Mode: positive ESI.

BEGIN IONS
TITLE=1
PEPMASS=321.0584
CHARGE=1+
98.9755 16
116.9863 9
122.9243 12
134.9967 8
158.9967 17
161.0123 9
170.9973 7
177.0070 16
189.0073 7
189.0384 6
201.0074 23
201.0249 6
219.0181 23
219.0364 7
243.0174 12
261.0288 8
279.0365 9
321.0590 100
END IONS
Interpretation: Reads as metal adduct ion. Confidence 0.51. Elutes at 0.3 min.

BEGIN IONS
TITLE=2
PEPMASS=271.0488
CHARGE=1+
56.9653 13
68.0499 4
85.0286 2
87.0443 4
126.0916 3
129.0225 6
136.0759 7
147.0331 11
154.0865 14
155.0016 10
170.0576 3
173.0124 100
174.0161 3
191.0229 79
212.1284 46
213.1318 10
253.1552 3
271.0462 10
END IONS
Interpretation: Small ions: 154.0865 C8H12NO2+, 136.0759 C8H10NO+. Elutes at 0.5 min.

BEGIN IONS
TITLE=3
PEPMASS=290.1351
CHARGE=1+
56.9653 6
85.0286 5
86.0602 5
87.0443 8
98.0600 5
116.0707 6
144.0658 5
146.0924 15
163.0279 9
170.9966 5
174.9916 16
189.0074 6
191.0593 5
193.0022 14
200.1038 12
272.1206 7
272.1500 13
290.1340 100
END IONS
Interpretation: Tentative composition C11H20N3O6+. A better scan would help confirm this. Elutes at 0.3 min.

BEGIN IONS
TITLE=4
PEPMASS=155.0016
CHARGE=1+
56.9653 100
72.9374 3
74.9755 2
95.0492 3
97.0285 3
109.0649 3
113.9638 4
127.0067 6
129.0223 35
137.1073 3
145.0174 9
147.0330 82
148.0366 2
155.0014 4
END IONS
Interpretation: Likely calcium adduct ion: CaC5H7O3+. Confidence 0.52. Elutes at 0.4 min.

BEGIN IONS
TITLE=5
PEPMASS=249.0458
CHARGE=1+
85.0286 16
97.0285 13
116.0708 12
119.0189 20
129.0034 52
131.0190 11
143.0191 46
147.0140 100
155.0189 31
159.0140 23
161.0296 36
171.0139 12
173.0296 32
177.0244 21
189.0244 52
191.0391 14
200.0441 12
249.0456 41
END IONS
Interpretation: Neutral losses: C2H4O2 to 189.0244. Elutes at 0.3 min.

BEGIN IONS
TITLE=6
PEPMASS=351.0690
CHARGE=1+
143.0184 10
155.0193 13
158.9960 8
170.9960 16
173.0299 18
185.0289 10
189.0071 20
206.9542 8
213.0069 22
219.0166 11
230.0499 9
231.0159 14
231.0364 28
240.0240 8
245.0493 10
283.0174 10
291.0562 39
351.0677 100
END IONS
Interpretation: No annotation. Elutes at 0.3 min.

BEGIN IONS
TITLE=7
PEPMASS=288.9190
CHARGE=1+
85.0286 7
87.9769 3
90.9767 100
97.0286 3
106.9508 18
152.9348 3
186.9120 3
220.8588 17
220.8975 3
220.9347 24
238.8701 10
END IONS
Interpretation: Reads as inorganic or metal-containing ion. Confidence 0.80. Elutes at 0.2 min.

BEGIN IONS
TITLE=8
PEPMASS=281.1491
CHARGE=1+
55.0548 13 C4H7+
85.0286 8 C4H5O2+ loss of C10H16N2O2
87.0317 14
87.0442 10 C4H7O2+ loss of C10H14N2O2
91.0544 13 C7H7+ loss of C7H14N2O4
101.0599 17 C5H9O2+ loss of C9H12N2O2
120.0809 74 C8H10N+ loss of C6H11NO4
131.0578 25
132.0809 21 C9H10N+ loss of C5H11NO4
144.0809 11 C10H10N+ loss of C4H11NO4
156.0813 10 C11H10N+ loss of C3H11NO4
181.0973 12 C9H13N2O2+ loss of C5H8O2
198.0924 11 C13H12NO+ loss of CH9NO3
216.1029 10 C13H14NO2+ loss of CH7NO2
234.1129 60 C13H16NO3+ loss of CH5NO
235.1170 17
262.1074 29
281.1503 100 precursor
END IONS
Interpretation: C14H21N2O4+; most likely C14H20N2O4 as [M+H]+. No structure assigned. A better scan would help confirm this. Confidence 0.78. Elutes at 0.5 min.
Possible structures for C14H20N2O4 [M+H]+ (probability): Val-Tyr, CC(C)C(N)C(=O)NC(Cc1ccc(O)cc1)C(=O)O: 12%; Tyrosyl-Valine, CC(C)C(NC(=O)C(N)Cc1ccc(O)cc1)C(=O)O: 3%; something else: 85%

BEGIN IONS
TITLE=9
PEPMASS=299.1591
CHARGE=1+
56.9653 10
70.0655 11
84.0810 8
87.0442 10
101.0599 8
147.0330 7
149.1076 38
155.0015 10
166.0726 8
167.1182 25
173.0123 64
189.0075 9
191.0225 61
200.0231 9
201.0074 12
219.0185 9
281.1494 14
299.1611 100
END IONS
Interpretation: Neutral losses: H2O to 281.1494, C5H8O4 to 167.1182. Small ions: 167.1182 C9H15N2O+, 166.0726 C6H8N5O+, 149.1076 C9H13N2+, 101.0599 C5H9O2+, 87.0442 C4H7O2+, 84.0810 C5H10N+, 70.0655 C4H8N+. Elutes at 0.4 min.

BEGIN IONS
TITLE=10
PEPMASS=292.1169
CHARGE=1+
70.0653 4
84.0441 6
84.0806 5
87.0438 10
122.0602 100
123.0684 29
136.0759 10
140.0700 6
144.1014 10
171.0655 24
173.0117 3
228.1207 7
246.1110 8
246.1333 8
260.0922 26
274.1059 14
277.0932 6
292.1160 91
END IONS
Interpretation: Formula candidates: C15H18NO5+ (score 0.89, explains 74%). If right, neutral C15H17NO5, [M+H]+. If C15H18NO5+: main product ions: 260.0922 C14H14NO4+, 171.0655 C8H11O4+, 144.1014 C7H14NO2+, 140.0700 C7H10NO2+, 136.0759 C8H10NO+, 122.0602 C7H8NO+, 87.0438 C4H7O2+, 84.0806 C5H10N+, 84.0441 C4H6NO+. Neutral losses: H2O to 274.1059, CH4O to 260.0922. Elutes at 0.4 min.

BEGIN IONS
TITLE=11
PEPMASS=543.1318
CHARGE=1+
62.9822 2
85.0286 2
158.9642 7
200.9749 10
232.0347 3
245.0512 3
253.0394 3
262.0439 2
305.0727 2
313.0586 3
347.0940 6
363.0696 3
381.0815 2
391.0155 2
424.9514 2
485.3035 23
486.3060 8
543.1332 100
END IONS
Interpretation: The ion is C21H28NaO15+. A better scan would help confirm this. Elutes at 0.3 min.

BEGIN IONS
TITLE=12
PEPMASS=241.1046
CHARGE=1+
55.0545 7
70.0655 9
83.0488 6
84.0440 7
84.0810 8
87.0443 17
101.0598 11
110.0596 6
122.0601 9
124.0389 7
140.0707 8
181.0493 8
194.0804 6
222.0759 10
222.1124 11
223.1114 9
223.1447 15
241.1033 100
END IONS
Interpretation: Small ions: 122.0601 C7H8NO+, 101.0598 C5H9O2+, 87.0443 C4H7O2+, 84.0810 C5H10N+, 84.0440 C4H6NO+, 70.0655 C4H8N+, 55.0545 C4H7+. Elutes at 0.5 min.

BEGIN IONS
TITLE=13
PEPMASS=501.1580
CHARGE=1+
74.9431 1
206.0551 9 C9H11NaO4+•
207.0616 3
317.0844 23 C11H18NaO9+ loss of C9H12O4
369.1165 2 C15H22NaO9+ loss of C5H8O4
501.1583 100 precursor
END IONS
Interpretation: [M+Na]+ of C20H30O13; a weak lead is COc1cc(OC)c(OC2OC(COC3OCC(O)(CO)C3O)C(O)C(O)C2O)c(OC)c1 or something close to it. Likely class: Organooxygen compounds. Confidence 0.50. Elutes at 0.5 min.

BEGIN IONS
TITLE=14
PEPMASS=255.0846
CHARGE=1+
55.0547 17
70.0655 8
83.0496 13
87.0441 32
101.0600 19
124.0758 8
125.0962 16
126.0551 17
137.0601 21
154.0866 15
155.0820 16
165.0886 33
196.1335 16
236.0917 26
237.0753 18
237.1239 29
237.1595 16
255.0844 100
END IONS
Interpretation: Neutral losses: H2O to 237.0753. Small ions: 126.0551 C6H8NO2+, 125.0962 C8H13O+, 124.0758 C7H10NO+, 101.0600 C5H9O2+, 87.0441 C4H7O2+, 83.0496 C5H7O+, 70.0655 C4H8N+, 55.0547 C4H7+. Elutes at 0.5 min.

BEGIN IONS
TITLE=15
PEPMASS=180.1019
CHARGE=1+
56.9653 5
71.0494 3 C4H7O+ loss of C6H7NO
80.0497 3 C5H6N+ loss of C5H8O2
94.0653 2 C6H8N+ loss of C4H6O2
108.0808 4 C7H10N+ loss of C3H4O2
110.0601 4 C6H8NO+ loss of C4H6O
122.0601 2 C7H8NO+ loss of C3H6O
131.0554 12
134.0601 2 C8H8NO+ loss of C2H6O
134.0965 3 C9H12N+ loss of CH2O2
135.0444 3 C8H7O2+ loss of C2H7N
149.0665 9
153.0547 3
154.0716 3
162.0914 8 C10H12NO+ loss of H2O
172.0820 2
175.0452 7
180.1020 100 precursor
END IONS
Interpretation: C10H14NO2+; most likely C10H13NO2 as [M+H]+. No structure assigned. Confidence 0.78. Elutes at 0.4 min.

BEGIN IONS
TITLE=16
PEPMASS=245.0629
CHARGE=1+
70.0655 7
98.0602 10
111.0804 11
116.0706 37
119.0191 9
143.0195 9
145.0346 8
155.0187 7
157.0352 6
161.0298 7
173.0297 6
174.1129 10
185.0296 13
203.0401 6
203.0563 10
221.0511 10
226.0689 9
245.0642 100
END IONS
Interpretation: Small ions: 98.0602 C5H8NO+, 70.0655 C4H8N+. Elutes at 0.2 min.

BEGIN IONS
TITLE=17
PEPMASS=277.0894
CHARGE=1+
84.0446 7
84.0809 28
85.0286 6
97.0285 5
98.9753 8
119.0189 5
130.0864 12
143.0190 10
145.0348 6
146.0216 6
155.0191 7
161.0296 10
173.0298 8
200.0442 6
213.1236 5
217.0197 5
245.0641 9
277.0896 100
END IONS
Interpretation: Neutral losses: CH4O to 245.0641. Small ions: 130.0864 C6H12NO2+, 97.0285 C5H5O2+, 85.0286 C4H5O2+, 84.0809 C5H10N+, 84.0446 C4H6NO+. Elutes at 0.3 min.

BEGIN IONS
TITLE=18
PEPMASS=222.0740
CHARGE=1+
55.0547 4 C4H7+ loss of C5H6NNaO4
71.0495 4 C4H7O+ loss of C5H6NNaO3
87.0442 29 C4H7O2+ loss of C5H6NNaO2
96.0445 3 C5H6NO+ loss of C4H7NaO3
101.0599 8 C5H9O2+ loss of C4H4NNaO2
122.0602 4 C7H8NO+ loss of C2H5NaO3
123.0918 9
136.0758 46 C8H10NO+ loss of CH3NaO3
148.0759 3 C9H10NO+ loss of H3NaO3
152.0574 5
163.0391 3 C9H7O3+ loss of H6NNaO
176.0709 4
176.1075 4
194.0814 3
204.0659 4
204.1021 8
205.1344 4
222.0751 100 precursor
END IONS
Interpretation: Tentative composition C9H13NNaO4+. This ion alone may not settle the call. Confidence 0.89. Elutes at 0.5 min.

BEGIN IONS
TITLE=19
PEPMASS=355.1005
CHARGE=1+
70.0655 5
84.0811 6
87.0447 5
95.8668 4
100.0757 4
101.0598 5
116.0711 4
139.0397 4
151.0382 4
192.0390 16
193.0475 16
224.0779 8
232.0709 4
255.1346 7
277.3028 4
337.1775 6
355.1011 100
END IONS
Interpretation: Neutral losses: C6H10O5 to 193.0475. Small ions: 139.0397 C7H7O3+, 116.0711 C5H10NO2+, 101.0598 C5H9O2+, 100.0757 C5H10NO+, 87.0447 C4H7O2+, 84.0811 C5H10N+, 70.0655 C4H8N+. Elutes at 0.6 min.

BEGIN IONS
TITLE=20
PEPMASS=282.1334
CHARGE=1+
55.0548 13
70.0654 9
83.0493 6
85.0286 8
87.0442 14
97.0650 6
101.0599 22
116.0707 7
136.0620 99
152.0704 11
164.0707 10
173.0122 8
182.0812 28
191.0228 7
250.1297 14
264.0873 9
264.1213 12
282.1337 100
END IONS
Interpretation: Tentative composition C14H20NO5+. This ion alone may not settle the call. Elutes at 0.4 min.

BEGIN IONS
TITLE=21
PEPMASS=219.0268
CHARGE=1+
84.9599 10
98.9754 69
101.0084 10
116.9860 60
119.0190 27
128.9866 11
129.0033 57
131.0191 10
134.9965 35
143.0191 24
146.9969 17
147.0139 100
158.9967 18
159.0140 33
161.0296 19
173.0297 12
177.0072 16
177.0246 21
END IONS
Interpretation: No annotation. Elutes at 0.3 min.

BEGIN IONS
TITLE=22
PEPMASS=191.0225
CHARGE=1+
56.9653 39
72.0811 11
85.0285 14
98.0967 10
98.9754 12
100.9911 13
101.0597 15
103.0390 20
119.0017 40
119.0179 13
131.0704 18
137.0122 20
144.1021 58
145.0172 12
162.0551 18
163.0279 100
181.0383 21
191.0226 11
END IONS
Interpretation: Likely calcium adduct ion: CaC5H11O5+. A better scan would help confirm this. Confidence 0.92. Elutes at 0.4 min.

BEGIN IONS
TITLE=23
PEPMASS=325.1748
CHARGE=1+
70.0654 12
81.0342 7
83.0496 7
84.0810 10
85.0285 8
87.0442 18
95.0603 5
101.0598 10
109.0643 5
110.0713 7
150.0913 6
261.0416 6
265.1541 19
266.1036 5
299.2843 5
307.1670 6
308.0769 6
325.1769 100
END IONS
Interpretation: Formula candidates: C16H25N2O5+ (score 0.83, explains 69%). If right, neutral C16H24N2O5, [M+H]+. If C16H25N2O5+: main product ions: 266.1036 C13H16NO5+, 265.1541 C14H21N2O3+, 150.0913 C9H12NO+, 109.0643 C7H9O+, 101.0598 C5H9O2+, 95.0603 C5H7N2+, 87.0442 C4H7O2+, 85.0285 C4H5O2+, 84.0810 C5H10N+, 83.0496 C5H7O+, 81.0342 C5H5O+, 70.0654 C4H8N+. Neutral losses: C2H4O2 to 265.1541. Elutes at 0.6 min.

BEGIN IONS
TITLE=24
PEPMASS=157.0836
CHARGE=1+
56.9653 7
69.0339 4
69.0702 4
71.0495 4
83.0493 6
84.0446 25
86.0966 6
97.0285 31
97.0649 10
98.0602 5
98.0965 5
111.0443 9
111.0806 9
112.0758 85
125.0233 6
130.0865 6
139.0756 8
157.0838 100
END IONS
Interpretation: Tentative composition C6H14NaO3+. A better scan would help confirm this. Some main peaks are unassigned, so the spectrum may be mixed. Elutes at 0.5 min.

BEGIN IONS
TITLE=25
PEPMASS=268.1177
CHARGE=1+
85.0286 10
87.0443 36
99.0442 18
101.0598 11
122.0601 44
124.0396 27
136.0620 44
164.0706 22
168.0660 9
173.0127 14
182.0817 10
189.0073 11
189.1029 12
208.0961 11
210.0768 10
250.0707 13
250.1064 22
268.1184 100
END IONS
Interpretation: Neutral losses: C2H4O2 to 208.0961, C6H10O4 to 122.0601. Small ions: 168.0660 C8H10NO3+, 136.0620 C5H6N5+, 124.0396 C6H6NO2+, 122.0601 C7H8NO+, 101.0598 C5H9O2+, 99.0442 C5H7O2+, 87.0443 C4H7O2+, 85.0286 C4H5O2+. Elutes at 0.4 min.

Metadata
Organism or sample type: Homo sapiens
Acquired on: Q Exactive
Study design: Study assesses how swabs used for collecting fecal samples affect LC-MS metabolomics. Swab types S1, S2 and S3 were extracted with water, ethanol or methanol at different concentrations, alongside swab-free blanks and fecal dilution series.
Material: feces
Swab type: S2
Method: C18 RP-UHPLC Q Exactive positive
Extract: 50% methanol
Project: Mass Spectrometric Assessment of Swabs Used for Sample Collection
